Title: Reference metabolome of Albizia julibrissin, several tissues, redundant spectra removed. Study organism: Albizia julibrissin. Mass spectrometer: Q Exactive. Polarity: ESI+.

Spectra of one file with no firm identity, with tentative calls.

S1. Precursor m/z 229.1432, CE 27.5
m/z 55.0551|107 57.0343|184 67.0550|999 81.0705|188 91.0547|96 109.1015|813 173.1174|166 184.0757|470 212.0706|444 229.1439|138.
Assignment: Small ions: 173.1174 C9H17O3+, 109.1015 C8H13+.

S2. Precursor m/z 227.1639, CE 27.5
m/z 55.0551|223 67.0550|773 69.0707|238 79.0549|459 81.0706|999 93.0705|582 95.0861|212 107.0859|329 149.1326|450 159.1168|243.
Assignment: Likely formula C13H22O3 ([M+H]+, ion C13H23O3+). Class: Fatty Acyls.
Fragment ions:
- 159.1168: C12H15+ loss of CH8O3
- 149.1326: C11H17+ loss of C2H6O3
- 107.0859: C8H11+
- 95.0861: C7H11+
- 93.0705: C7H9+
- 81.0706: C6H9+
- 79.0549: C6H7+
- 69.0707: C5H9+
- 67.0550: C5H7+
- 55.0551: C4H7+

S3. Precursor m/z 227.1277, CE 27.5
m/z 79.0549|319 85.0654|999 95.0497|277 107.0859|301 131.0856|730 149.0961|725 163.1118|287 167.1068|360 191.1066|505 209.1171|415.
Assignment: [M+H]+ of C12H18O4, probably 12-hydroxyjasmonic acid, O=C(O)CC1CCC(=O)C1CC=CCCO. Class: Fatty Acyls.
Chance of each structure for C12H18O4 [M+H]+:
- 12-hydroxyjasmonic acid, O=C(O)CC1CCC(=O)C1CC=CCCO (0.88)
- 5-[2-(5-acetyloxolan-2-yl)ethyl]oxolan-2-one, CC(=O)C1CCC(CCC2CCC(=O)O2)O1 (0.03)
- none of these (0.09)
Fragment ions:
- 209.1171: C12H17O3+ loss of H2O
- 191.1066: C12H15O2+ loss of 2 H2O
- 167.1068: C10H15O2+ loss of C2H4O2
- 163.1118: C11H15O+ loss of CH2O2 + H2O
- 149.0961: C10H13O+ loss of C2H6O3
- 131.0856: C10H11+ loss of C2H8O4
- 107.0859: C8H11+
- 95.0497: C6H7O+
- 85.0654: C5H9O+
- 79.0549: C6H7+

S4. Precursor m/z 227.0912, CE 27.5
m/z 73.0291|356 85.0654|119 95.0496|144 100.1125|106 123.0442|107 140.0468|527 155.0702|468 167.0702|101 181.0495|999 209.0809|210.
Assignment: Tentatively COc1cc(C(=O)CCO)cc(OC)c1O (C11H14O5, [M+H]+). Class: Organooxygen compounds.
Chance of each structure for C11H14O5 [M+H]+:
- COc1cc(C(=O)CCO)cc(OC)c1O (0.66)
- none of these (0.34)
Fragment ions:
- 209.0809: C11H13O4+ loss of H2O
- 181.0495: C9H9O4+ loss of C2H6O
- 167.0702: C9H11O3+ loss of C2H4O2
- 155.0702: C8H11O3+ loss of C3H4O2
- 140.0468: C7H8O3+•
- 123.0442: C7H7O2+
- 95.0496: C6H7O+
- 85.0654: C5H9O+
- 73.0291: C3H5O2+

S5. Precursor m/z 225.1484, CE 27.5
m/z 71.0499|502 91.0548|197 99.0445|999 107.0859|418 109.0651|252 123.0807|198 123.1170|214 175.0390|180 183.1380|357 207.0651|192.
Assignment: Likely formula C13H20O3 ([M+H]+, ion C13H21O3+).
Fragment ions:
- 183.1380: C11H19O2+ loss of C2H2O
- 123.1170: C9H15+
- 123.0807: C8H11O+
- 109.0651: C7H9O+
- 107.0859: C8H11+
- 99.0445: C5H7O2+
- 91.0548: C7H7+
- 71.0499: C4H7O+

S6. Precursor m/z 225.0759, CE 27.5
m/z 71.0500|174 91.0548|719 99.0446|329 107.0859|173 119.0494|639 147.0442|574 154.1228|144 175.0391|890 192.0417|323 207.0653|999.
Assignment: [M+H]+ of C11H12O5, probably Sinapic acid, COc1cc(C=CC(=O)O)cc(OC)c1O.
Chance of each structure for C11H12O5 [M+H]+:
- Sinapic acid, COc1cc(C=CC(=O)O)cc(OC)c1O (0.74)
- 3-(4-hydroxy-2,5-dimethoxyphenyl)prop-2-enoic acid, COc1cc(C=CC(=O)O)c(OC)cc1O (0.03)
- none of these (0.23)
Fragment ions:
- 207.0653: C11H11O4+ loss of H2O
- 192.0417: C10H8O4+•
- 175.0391: C10H7O3+ loss of CH6O2
- 147.0442: C9H7O2+ coumaroyl acylium
- 119.0494: C8H7O+
- 107.0859: C8H11+
- 99.0446: C5H7O2+
- 91.0548: C7H7+ benzyl/tropylium
- 71.0500: C4H7O+

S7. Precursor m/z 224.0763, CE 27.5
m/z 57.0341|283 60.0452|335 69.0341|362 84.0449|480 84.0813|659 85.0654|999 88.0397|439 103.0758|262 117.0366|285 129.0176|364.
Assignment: Best ion formula, uncertain: C7H14NO7+. The call may need more than this one scan.
Fragment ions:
- 129.0176: C5H5O4+ loss of C2H9NO3
- 103.0758: C5H11O2+
- 85.0654: C5H9O+
- 69.0341: C4H5O+
- 57.0341: C3H5O+

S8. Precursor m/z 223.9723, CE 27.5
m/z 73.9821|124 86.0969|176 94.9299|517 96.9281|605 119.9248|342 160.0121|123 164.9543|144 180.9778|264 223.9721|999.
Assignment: Likely inorganic or metal-containing ion.
